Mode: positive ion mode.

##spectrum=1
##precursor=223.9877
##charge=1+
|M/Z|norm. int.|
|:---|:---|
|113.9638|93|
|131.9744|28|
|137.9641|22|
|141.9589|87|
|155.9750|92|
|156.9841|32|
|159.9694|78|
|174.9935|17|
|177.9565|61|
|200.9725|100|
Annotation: Likely inorganic or metal-containing ion. Estimated probability 0.80. It comes off at 504 s.

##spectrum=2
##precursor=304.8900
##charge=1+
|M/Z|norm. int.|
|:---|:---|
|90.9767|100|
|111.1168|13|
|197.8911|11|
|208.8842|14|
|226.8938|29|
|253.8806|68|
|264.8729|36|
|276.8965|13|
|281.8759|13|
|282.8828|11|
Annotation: Likely inorganic or metal-containing ion. Estimated probability 0.80. It comes off at 521 s.

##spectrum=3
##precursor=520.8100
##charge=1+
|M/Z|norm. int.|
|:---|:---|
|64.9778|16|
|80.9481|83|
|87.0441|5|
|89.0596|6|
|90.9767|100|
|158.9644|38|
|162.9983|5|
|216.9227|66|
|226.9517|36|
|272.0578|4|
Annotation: Likely inorganic or metal-containing ion. Estimated probability 0.80. It comes off at 461 s.

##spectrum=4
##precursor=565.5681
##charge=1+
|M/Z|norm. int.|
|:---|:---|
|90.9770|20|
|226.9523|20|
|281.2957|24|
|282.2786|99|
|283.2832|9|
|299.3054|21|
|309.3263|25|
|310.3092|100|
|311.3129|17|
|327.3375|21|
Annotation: [M+H]+ of C36H72N2O2; probably N-[2-(hexadecanoylamino)ethyl]octadecanamide, CCCCCCCCCCCCCCCCCC(=O)NCCNC(=O)CCCCCCCCCCCCCCC or a near isomer. Estimated probability 0.72. It comes off at 315 s.
Peaks:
  327.3375 C20H43N2O+
  310.3092 C20H40NO+
  309.3263 C20H41N2+
  299.3054 C18H39N2O+
  282.2786 C18H36NO+
  281.2957 C18H37N2+
Structure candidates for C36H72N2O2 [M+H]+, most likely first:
  N-[2-(hexadecanoylamino)ethyl]octadecanamide, CCCCCCCCCCCCCCCCCC(=O)NCCNC(=O)CCCCCCCCCCCCCCC 0.72
  not listed 0.28

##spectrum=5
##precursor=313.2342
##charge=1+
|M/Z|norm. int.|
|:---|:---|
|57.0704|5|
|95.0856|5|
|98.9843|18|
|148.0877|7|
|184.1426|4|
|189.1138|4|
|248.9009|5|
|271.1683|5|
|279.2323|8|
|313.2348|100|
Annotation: Ion formula C16H34NaO4+; adduct and structure open. Another ion of the same compound would help confirm this. It comes off at 313 s.

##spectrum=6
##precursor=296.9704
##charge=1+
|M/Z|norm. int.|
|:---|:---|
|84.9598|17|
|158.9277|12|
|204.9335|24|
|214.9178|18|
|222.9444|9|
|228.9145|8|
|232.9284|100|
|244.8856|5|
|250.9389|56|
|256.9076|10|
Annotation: Likely inorganic or metal-containing ion. Estimated probability 0.80. It comes off at 528 s.

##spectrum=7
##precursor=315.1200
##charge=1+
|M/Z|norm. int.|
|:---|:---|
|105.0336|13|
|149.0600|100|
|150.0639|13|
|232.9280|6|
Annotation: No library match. Tentative formulas, best first: C13H19N2O7+ 0.15. It comes off at 531 s.

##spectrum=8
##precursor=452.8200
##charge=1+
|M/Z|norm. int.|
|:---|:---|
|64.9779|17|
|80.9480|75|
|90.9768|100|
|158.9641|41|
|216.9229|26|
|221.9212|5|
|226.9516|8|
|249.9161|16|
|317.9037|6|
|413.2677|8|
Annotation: Likely inorganic or metal-containing ion. Estimated probability 0.80. It comes off at 461 s.

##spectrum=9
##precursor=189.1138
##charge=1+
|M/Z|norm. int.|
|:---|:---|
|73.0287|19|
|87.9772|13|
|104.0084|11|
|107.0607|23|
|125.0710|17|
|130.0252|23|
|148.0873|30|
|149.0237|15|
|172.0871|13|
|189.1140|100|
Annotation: Ion formula C10H13N4+; adduct and structure open. It comes off at 312 s.

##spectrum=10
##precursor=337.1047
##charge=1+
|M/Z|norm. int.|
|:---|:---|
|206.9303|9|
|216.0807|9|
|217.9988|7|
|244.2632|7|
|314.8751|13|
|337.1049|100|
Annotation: Tentative composition C18H18NaO5+. It comes off at 523 s.

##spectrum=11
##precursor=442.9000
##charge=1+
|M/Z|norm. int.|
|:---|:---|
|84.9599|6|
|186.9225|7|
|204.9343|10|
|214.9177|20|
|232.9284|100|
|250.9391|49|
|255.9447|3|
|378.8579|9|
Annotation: Likely inorganic or metal-containing ion. Estimated probability 0.80. It comes off at 474 s.

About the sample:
Acquired on: Q Exactive
Sample metadata: run type: blank
Data set: ONR RatStudy
